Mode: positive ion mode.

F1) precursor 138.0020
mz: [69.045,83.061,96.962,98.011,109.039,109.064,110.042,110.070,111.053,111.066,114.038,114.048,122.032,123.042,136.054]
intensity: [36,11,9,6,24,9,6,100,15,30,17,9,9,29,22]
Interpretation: No confident formula. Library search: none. Retention 3.0 min.

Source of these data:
Source: Lecanicillium psalliotae
Instrument: Xevo TQ MS
Strain: H35
Medium: coffee
Study: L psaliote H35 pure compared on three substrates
Tags: Hyperparasite fungi
Repository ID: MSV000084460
